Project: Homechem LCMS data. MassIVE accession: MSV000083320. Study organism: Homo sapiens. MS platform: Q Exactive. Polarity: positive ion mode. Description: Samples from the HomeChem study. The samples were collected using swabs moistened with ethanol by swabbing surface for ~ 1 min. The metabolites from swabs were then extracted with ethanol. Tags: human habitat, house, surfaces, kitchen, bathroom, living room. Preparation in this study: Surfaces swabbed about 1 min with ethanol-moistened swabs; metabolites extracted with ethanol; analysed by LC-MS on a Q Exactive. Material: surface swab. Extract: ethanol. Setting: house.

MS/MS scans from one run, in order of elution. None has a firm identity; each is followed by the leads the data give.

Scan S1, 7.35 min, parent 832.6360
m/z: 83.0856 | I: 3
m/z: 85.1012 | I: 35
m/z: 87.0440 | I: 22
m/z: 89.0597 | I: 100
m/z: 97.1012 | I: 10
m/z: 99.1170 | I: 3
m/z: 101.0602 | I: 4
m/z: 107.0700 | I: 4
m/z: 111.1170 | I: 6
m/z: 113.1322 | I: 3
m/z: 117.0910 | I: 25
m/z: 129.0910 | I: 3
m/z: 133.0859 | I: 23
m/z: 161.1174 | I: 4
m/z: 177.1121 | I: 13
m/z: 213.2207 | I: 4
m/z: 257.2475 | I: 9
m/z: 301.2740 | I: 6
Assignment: [M+NH4]+ of C42H86O14; a weak lead is CCCCCCCCCCCCCCCCOCCOCCOCCOCCOCCOCCOCCOCCOCCOCCOCCOCCOCCO or something close to it. Class: Organooxygen compounds. Confidence 0.52.
Annotated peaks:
- 301.2740: C18H37O3+
- 257.2475: C16H33O2+
- 177.1121: C8H17O4+
- 161.1174: C8H17O3+
- 133.0859: C6H13O3+
- 117.0910: C6H13O2+
- 111.1170: C8H15+
- 97.1012: C7H13+
- 89.0597: C4H9O2+
- 87.0440: C4H7O2+
- 85.1012: C6H13+

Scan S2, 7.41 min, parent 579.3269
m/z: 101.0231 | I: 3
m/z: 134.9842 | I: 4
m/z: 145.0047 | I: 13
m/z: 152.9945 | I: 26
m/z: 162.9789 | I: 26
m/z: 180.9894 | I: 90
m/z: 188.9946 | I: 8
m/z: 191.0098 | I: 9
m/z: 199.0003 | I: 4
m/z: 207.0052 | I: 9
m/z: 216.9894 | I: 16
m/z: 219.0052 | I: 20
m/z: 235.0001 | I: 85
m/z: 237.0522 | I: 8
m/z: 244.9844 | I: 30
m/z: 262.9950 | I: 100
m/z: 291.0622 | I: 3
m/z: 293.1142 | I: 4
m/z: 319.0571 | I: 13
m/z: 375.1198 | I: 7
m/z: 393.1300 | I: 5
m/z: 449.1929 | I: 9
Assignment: Ion formula probably C28H52O10P+. Confidence 0.67.
Annotated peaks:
- 449.1929: C20H34O9P+
- 393.1300: C16H26O9P+
- 293.1142: C12H22O6P+
- 262.9950: C8H8O8P+
- 244.9844: C8H6O7P+
- 237.0522: C8H14O6P+
- 235.0001: C7H8O7P+
- 219.0052: C7H8O6P+
- 216.9894: C7H6O6P+
- 207.0052: C6H8O6P+
- 199.0003: C4H8O7P+
- 191.0098: C6H8O5P+
- 188.9946: C6H6O5P+
- 180.9894: C4H6O6P+
- 162.9789: C4H4O5P+
- 152.9945: C3H6O5P+
- 145.0047: C5H6O3P+

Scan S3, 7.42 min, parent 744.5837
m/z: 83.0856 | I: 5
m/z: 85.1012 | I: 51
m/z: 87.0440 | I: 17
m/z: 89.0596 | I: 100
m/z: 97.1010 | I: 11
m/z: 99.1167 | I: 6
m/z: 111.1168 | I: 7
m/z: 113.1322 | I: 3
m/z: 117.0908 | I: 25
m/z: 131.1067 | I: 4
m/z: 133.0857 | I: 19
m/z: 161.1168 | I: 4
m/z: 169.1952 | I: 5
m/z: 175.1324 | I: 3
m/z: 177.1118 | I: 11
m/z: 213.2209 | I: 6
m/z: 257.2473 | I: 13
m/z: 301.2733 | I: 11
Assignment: [M+NH4]+ of C38H78O12; a weak lead is CCCCCCCCCCCCCCCCOCCOCCOCCOCCOCCOCCOCCOCCOCCOCCOCCO or something close to it. Class: Organooxygen compounds. Confidence 0.52.
Annotated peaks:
- 301.2733: C18H37O3+
- 257.2473: C16H33O2+
- 213.2209: C14H29O+
- 177.1118: C8H17O4+
- 169.1952: C12H25+
- 133.0857: C6H13O3+
- 131.1067: C7H15O2+
- 117.0908: C6H13O2+
- 111.1168: C8H15+
- 99.1167: C7H15+
- 97.1010: C7H13+
- 89.0596: C4H9O2+
- 87.0440: C4H7O2+
- 85.1012: C6H13+
- 83.0856: C6H11+

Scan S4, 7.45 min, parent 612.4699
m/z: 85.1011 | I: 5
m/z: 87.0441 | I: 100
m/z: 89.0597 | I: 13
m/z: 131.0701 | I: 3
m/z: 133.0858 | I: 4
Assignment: Ion formula probably C31H66NO10+. A better scan would help confirm this. Confidence 0.66.
Annotated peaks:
- 89.0597: C4H9O2+
- 87.0441: C4H7O2+
- 85.1011: C6H13+

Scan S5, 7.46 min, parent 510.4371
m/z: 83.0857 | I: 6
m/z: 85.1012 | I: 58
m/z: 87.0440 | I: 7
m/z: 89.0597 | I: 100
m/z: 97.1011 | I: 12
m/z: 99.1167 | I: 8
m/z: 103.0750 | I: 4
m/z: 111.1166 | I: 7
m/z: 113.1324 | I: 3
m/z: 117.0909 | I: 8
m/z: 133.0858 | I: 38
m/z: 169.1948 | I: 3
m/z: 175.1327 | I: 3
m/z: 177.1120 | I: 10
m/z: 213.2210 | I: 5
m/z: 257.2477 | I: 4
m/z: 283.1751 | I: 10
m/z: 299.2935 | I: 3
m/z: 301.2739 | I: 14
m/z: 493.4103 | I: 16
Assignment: [M+NH4]+ of C27H56O7; a weak lead is CCCCCCCCCCCCCCCOCCOCCOCCOCCOCCOCCO or something close to it. Class: Organooxygen compounds. Confidence 0.52.
Annotated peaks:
- 493.4103: C27H57O7+ (loss of NH3)
- 283.1751: C12H27O7+
- 213.2210: C14H29O+
- 117.0909: C6H13O2+
- 111.1166: C8H15+
- 99.1167: C7H15+
- 97.1011: C7H13+
- 87.0440: C4H7O2+
- 85.1012: C6H13+
- 83.0857: C6H11+

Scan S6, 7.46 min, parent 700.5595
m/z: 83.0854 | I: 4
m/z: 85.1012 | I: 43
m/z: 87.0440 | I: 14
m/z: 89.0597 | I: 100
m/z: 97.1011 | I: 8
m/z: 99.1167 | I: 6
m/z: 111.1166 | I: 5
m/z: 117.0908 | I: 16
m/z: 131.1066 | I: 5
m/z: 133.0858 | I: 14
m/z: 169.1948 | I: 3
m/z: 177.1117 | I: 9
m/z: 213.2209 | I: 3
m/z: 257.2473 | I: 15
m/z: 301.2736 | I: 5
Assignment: Likely formula C36H74O11 ([M+NH4]+, ion C36H78NO11+). Class: Organooxygen compounds. A better scan would help confirm this. Confidence 0.89.
Annotated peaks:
- 301.2736: C18H37O3+
- 257.2473: C16H33O2+
- 177.1117: C8H17O4+
- 133.0858: C6H13O3+
- 131.1066: C7H15O2+
- 117.0908: C6H13O2+
- 111.1166: C8H15+
- 99.1167: C7H15+
- 97.1011: C7H13+
- 89.0597: C4H9O2+
- 87.0440: C4H7O2+
- 85.1012: C6H13+
Ranked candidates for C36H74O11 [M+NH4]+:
- CCCCCCCCCCCCCCCCOCCOCCOCCOCCOCCOCCOCCOCCOCCOCCO 0.41
- not listed 0.59

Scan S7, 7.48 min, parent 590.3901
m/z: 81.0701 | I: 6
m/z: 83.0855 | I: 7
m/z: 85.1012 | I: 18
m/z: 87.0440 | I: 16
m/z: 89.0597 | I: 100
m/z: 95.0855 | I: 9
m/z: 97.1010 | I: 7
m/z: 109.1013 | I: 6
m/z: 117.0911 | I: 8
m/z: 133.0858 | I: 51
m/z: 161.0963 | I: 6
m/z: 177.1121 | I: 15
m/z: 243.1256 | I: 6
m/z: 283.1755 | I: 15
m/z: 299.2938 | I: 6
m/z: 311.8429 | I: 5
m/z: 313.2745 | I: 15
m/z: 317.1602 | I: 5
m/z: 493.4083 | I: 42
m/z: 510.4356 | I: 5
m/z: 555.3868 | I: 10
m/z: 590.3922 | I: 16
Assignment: Ion formula probably C30H56NO10+.
Annotated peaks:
- 590.3922: C30H56NO10+ (precursor)
- 317.1602: C15H25O7+
- 313.2745: C19H37O3+
- 299.2938: C19H39O2+
- 283.1755: C12H27O7+
- 177.1121: C8H17O4+
- 161.0963: C11H13O+
- 133.0858: C6H13O3+
- 117.0911: C6H13O2+
- 109.1013: C8H13+
- 97.1010: C7H13+
- 95.0855: C7H11+
- 89.0597: C4H9O2+
- 87.0440: C4H7O2+
- 85.1012: C6H13+
- 83.0855: C6H11+
- 81.0701: C6H9+

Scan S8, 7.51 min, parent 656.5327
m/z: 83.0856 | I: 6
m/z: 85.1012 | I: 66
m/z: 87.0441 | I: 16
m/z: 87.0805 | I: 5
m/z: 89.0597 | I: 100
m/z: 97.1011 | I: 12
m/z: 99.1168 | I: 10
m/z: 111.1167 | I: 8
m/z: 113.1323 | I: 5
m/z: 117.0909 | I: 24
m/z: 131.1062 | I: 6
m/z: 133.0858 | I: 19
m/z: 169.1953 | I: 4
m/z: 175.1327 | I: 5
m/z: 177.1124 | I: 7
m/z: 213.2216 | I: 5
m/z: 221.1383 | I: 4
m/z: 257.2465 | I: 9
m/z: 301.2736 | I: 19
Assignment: [M+NH4]+ of C34H70O10; a weak lead is CCCCCCCCCCCCCCCCOCCOCCOCCOCCOCCOCCOCCOCCOCCO or something close to it. Class: Organooxygen compounds. Confidence 0.52.
Annotated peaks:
- 301.2736: C18H37O3+
- 257.2465: C16H33O2+
- 213.2216: C14H29O+
- 175.1327: C9H19O3+
- 169.1953: C12H25+
- 131.1062: C7H15O2+
- 117.0909: C6H13O2+
- 113.1323: C8H17+
- 111.1167: C8H15+
- 99.1168: C7H15+
- 97.1011: C7H13+
- 87.0805: C5H11O+
- 87.0441: C4H7O2+
- 85.1012: C6H13+
- 83.0856: C6H11+

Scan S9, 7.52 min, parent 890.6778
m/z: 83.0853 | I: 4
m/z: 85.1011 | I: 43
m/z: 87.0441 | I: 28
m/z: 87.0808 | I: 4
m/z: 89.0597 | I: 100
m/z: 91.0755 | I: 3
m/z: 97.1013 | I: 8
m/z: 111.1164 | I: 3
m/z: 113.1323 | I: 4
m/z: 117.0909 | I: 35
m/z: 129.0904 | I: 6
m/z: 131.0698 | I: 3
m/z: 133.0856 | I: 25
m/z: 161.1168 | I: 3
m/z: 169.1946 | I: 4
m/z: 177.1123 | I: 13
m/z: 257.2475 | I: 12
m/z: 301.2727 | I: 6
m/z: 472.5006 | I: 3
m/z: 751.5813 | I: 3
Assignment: [M+NH4]+ of C45H92O15; a weak lead is CCCCCCCCCCCCCCCCCOCCOCCOCCOCCOCCOCCOCCOCCOCCOCCOCCOCCOCCOCCO or something close to it. Class: Organooxygen compounds. Confidence 0.52.
Annotated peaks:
- 301.2727: C18H37O3+
- 257.2475: C16H33O2+
- 177.1123: C8H17O4+
- 169.1946: C12H25+
- 133.0856: C6H13O3+
- 129.0904: C7H13O2+
- 117.0909: C6H13O2+
- 97.1013: C7H13+
- 89.0597: C4H9O2+
- 87.0808: C5H11O+
- 87.0441: C4H7O2+
- 85.1011: C6H13+

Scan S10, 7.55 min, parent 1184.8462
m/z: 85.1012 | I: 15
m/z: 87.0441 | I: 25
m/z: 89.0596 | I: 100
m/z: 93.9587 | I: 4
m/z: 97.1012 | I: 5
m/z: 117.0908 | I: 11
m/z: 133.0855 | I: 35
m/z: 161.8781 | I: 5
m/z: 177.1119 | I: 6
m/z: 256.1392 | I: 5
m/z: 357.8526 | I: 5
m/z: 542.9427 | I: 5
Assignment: Likely formula C58H118O22 ([M+NH4]+, ion C58H122NO22+). Confidence 0.72.
Annotated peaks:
- 256.1392: C9H22NO7+
- 177.1119: C8H17O4+
- 133.0855: C6H13O3+
- 117.0908: C6H13O2+
- 97.1012: C7H13+
- 89.0596: C4H9O2+
- 87.0441: C4H7O2+
- 85.1012: C6H13+
Ranked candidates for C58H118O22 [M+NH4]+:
- CCCCCCCCCCCCCCCCOCCOCCOCCOCCOCCOCCOCCOCCOCCOCCOCCOCCOCCOCCOCCOCCOCCOCCOCCOCCOCCO 0.21
- not listed 0.79

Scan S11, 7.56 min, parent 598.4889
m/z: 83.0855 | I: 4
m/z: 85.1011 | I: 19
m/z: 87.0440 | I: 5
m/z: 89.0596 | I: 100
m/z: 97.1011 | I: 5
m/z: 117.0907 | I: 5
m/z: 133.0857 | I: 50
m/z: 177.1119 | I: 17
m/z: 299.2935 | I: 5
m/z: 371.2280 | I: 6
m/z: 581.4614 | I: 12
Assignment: [M+NH4]+ of C31H64O9; a weak lead is CCCCCCCCCCCCCCCOCCOCCOCCOCCOCCOCCOCCOCCO or something close to it. Class: Organooxygen compounds. Confidence 0.68.
Annotated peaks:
- 581.4614: C31H65O9+ (loss of NH3)
- 371.2280: C16H35O9+
- 299.2935: C19H39O2+
- 117.0907: C6H13O2+
- 97.1011: C7H13+
- 87.0440: C4H7O2+
- 85.1011: C6H13+
- 83.0855: C6H11+
Ranked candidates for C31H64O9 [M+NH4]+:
- CCCCCCCCCCCCCCCOCCOCCOCCOCCOCCOCCOCCOCCO 0.68
- not listed 0.32

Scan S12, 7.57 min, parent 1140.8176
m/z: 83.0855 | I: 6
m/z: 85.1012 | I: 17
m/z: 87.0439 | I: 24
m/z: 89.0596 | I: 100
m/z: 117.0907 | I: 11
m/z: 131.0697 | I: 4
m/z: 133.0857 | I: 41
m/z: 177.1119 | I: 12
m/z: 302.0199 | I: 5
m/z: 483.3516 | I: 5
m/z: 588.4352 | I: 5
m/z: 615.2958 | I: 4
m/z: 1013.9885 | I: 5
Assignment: [M+NH4]+ of C56H114O21; a weak lead is Polyethylene glycol cetyl ether, CCCCCCCCCCCCCCCCOCCOCCOCCOCCOCCOCCOCCOCCOCCOCCOCCOCCOCCOCCOCCOCCOCCOCCOCCOCCO or something close to it. Confidence 0.50.
Annotated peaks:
- 483.3516: C24H51O9+
- 177.1119: C8H17O4+
- 133.0857: C6H13O3+
- 131.0697: C6H11O3+
- 117.0907: C6H13O2+
- 89.0596: C4H9O2+
- 87.0439: C4H7O2+
- 85.1012: C6H13+
- 83.0855: C6H11+
Ranked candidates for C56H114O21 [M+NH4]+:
- Polyethylene glycol cetyl ether, CCCCCCCCCCCCCCCCOCCOCCOCCOCCOCCOCCOCCOCCOCCOCCOCCOCCOCCOCCOCCOCCOCCOCCOCCOCCO 0.20
- not listed 0.80

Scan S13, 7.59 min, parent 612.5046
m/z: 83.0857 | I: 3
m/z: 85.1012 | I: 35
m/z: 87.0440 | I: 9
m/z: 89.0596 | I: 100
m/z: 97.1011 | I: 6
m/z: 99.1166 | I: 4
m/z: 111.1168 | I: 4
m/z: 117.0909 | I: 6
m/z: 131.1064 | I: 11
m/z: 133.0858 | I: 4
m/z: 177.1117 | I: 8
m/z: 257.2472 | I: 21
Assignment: [M+NH4]+ of C32H66O9; a weak lead is CCCCCCCCCCCCCCCCOCCOCCOCCOCCOCCOCCOCCOCCO or something close to it. Class: Organooxygen compounds. Confidence 0.52.
Annotated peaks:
- 257.2472: C16H33O2+
- 131.1064: C7H15O2+
- 117.0909: C6H13O2+
- 97.1011: C7H13+
- 87.0440: C4H7O2+
- 85.1012: C6H13+

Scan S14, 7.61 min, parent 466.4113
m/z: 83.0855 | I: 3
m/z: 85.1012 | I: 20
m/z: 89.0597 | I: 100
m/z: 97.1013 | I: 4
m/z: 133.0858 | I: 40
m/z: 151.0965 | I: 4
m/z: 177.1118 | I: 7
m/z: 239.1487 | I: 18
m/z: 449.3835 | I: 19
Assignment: [M+NH4]+ of C25H52O6; a weak lead is CCCCCCCCCCCCCCCOCCOCCOCCOCCOCCO or something close to it. Class: Organooxygen compounds. Confidence 0.54.
Annotated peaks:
- 449.3835: C25H53O6+ (loss of NH3)
- 239.1487: C10H23O6+
- 85.1012: C6H13+
Ranked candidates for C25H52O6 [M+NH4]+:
- CCCCCCCCCCCCCCCOCCOCCOCCOCCOCCO 0.54
- not listed 0.46

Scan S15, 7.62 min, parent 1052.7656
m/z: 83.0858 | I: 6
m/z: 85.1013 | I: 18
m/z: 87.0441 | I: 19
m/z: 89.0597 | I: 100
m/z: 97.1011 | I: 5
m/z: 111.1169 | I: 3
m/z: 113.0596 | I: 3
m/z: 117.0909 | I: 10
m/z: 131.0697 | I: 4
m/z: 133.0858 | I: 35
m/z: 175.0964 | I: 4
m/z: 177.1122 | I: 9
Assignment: [M+NH4]+ of C52H106O19; a weak lead is CCCCCCCCCCCCCCCCOCCOCCOCCOCCOCCOCCOCCOCCOCCOCCOCCOCCOCCOCCOCCOCCOCCOCCO or something close to it. Class: Organooxygen compounds. Confidence 0.68.
Annotated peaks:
- 177.1122: C8H17O4+
- 133.0858: C6H13O3+
- 117.0909: C6H13O2+
- 97.1011: C7H13+
- 89.0597: C4H9O2+
- 87.0441: C4H7O2+
- 85.1013: C6H13+
- 83.0858: C6H11+
Ranked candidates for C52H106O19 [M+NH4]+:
- CCCCCCCCCCCCCCCCOCCOCCOCCOCCOCCOCCOCCOCCOCCOCCOCCOCCOCCOCCOCCOCCOCCOCCO 0.68
- not listed 0.32

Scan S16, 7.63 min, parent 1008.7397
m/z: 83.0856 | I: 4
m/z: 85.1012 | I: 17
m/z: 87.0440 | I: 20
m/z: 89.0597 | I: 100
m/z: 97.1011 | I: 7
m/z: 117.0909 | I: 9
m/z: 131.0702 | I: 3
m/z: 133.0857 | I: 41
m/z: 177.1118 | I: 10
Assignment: [M+NH4]+ of C50H102O18; a weak lead is CCCCCCCCCCCCCCCCOCCOCCOCCOCCOCCOCCOCCOCCOCCOCCOCCOCCOCCOCCOCCOCCOCCO or something close to it. Confidence 0.52.
Annotated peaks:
- 177.1118: C8H17O4+
- 133.0857: C6H13O3+
- 117.0909: C6H13O2+
- 97.1011: C7H13+
- 89.0597: C4H9O2+
- 87.0440: C4H7O2+
- 85.1012: C6H13+
Ranked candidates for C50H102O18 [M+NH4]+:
- CCCCCCCCCCCCCCCCOCCOCCOCCOCCOCCOCCOCCOCCOCCOCCOCCOCCOCCOCCOCCOCCOCCO 0.34
- not listed 0.66

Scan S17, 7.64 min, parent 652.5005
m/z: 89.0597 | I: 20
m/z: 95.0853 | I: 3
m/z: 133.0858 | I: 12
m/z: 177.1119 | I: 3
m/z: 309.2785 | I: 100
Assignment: [M+NH4]+ of C34H66O10; a weak lead is CCCCCCCCC=CCCCCCCCC(=O)OCCOCCOCCOCCOCCOCCOCCOCCO or something close to it. Class: Fatty Acyls. Confidence 0.58.
Annotated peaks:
- 309.2785: C20H37O2+
Ranked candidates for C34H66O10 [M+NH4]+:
- CCCCCCCCC=CCCCCCCCC(=O)OCCOCCOCCOCCOCCOCCOCCOCCO 0.58
- not listed 0.42

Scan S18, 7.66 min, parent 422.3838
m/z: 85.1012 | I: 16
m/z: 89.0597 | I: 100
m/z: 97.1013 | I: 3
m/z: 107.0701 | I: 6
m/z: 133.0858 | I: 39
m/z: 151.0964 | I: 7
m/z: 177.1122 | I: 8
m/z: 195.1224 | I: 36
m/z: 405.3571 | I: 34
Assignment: [M+NH4]+ of C23H48O5; a weak lead is 2-[2-[2-(2-pentadecoxyethoxy)ethoxy]ethoxy]ethanol, CCCCCCCCCCCCCCCOCCOCCOCCOCCO or something close to it. Class: Organooxygen compounds. Confidence 0.52.
Annotated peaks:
- 405.3571: C23H49O5+ (loss of NH3)
- 195.1224: C8H19O5+
- 151.0964: C6H15O4+
- 107.0701: C4H11O3+
- 85.1012: C6H13+
Ranked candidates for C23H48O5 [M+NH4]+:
- 2-[2-[2-(2-pentadecoxyethoxy)ethoxy]ethoxy]ethanol, CCCCCCCCCCCCCCCOCCOCCOCCOCCO 0.52
- not listed 0.48

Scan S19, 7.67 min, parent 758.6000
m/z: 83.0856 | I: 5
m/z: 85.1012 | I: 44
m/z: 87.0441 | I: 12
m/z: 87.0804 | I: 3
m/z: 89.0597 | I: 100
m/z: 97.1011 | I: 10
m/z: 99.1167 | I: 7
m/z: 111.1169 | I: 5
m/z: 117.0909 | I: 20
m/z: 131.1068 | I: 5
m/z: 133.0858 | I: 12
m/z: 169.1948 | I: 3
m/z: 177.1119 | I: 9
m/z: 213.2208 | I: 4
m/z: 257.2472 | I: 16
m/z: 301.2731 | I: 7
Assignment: [M+NH4]+ of C39H80O12; a weak lead is CCCCCCCCCCCCCCCCCOCCOCCOCCOCCOCCOCCOCCOCCOCCOCCOCCO or something close to it. Class: Organooxygen compounds. Confidence 0.52.
Annotated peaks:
- 301.2731: C18H37O3+
- 257.2472: C16H33O2+
- 177.1119: C8H17O4+
- 133.0858: C6H13O3+
- 131.1068: C7H15O2+
- 117.0909: C6H13O2+
- 111.1169: C8H15+
- 99.1167: C7H15+
- 97.1011: C7H13+
- 89.0597: C4H9O2+
- 87.0441: C4H7O2+
- 85.1012: C6H13+
- 83.0856: C6H11+

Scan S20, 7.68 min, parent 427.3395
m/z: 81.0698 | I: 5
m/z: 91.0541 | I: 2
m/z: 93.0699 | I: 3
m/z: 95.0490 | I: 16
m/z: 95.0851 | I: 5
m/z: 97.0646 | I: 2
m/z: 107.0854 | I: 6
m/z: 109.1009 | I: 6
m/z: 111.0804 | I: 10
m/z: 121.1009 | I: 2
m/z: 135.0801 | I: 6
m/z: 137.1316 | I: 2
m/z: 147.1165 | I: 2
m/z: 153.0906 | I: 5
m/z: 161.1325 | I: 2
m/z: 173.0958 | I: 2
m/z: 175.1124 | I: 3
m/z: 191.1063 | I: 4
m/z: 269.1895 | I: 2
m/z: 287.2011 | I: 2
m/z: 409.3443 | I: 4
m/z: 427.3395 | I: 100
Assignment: Likely formula C23H48O5 ([M+Na]+, ion C23H48NaO5+). Class: Organooxygen compounds. Another ion of the same compound would help confirm this. Confidence 0.84.
Annotated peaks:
- 427.3395: C23H48NaO5+ (precursor)
- 161.1325: C12H17+
- 153.0906: C9H13O2+
- 147.1165: C11H15+
- 137.1316: C10H17+
- 135.0801: C9H11O+
- 121.1009: C9H13+
- 111.0804: C7H11O+
- 109.1009: C8H13+
- 107.0854: C8H11+
- 97.0646: C6H9O+
- 95.0851: C7H11+
- 95.0490: C6H7O+
- 93.0699: C7H9+
- 91.0541: C7H7+
- 81.0698: C6H9+

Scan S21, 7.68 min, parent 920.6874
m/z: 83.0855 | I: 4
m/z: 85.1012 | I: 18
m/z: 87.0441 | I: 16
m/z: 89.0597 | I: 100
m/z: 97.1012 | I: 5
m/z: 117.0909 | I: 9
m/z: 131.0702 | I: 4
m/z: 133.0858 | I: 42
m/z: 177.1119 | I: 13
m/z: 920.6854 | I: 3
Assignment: [M+NH4]+ of C46H94O16; a weak lead is CCCCCCCCCCCCCCCCOCCOCCOCCOCCOCCOCCOCCOCCOCCOCCOCCOCCOCCOCCOCCO or something close to it. Class: Organooxygen compounds. Confidence 0.51.
Annotated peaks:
- 920.6854: C46H98NO16+ (precursor)
- 177.1119: C8H17O4+
- 133.0858: C6H13O3+
- 117.0909: C6H13O2+
- 97.1012: C7H13+
- 89.0597: C4H9O2+
- 87.0441: C4H7O2+
- 85.1012: C6H13+
- 83.0855: C6H11+
Ranked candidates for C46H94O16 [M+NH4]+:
- CCCCCCCCCCCCCCCCOCCOCCOCCOCCOCCOCCOCCOCCOCCOCCOCCOCCOCCOCCOCCO 0.37
- not listed 0.63

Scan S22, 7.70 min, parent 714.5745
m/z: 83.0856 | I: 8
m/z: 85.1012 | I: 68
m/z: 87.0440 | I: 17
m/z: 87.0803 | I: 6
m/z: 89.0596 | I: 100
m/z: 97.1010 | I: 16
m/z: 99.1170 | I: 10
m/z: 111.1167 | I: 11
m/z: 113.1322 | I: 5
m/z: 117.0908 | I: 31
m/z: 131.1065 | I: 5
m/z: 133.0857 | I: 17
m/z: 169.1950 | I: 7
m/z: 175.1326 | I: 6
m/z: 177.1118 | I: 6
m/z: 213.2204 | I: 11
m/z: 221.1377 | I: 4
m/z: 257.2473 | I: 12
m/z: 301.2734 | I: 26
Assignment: [M+NH4]+ of C37H76O11; a weak lead is CCCCCCCCCCCCCCCCCOCCOCCOCCOCCOCCOCCOCCOCCOCCOCCO or something close to it. Class: Organooxygen compounds. Confidence 0.52.
Annotated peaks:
- 301.2734: C18H37O3+
- 257.2473: C16H33O2+
- 213.2204: C14H29O+
- 175.1326: C9H19O3+
- 169.1950: C12H25+
- 131.1065: C7H15O2+
- 117.0908: C6H13O2+
- 113.1322: C8H17+
- 111.1167: C8H15+
- 99.1170: C7H15+
- 97.1010: C7H13+
- 87.0803: C5H11O+
- 87.0440: C4H7O2+
- 85.1012: C6H13+
- 83.0856: C6H11+
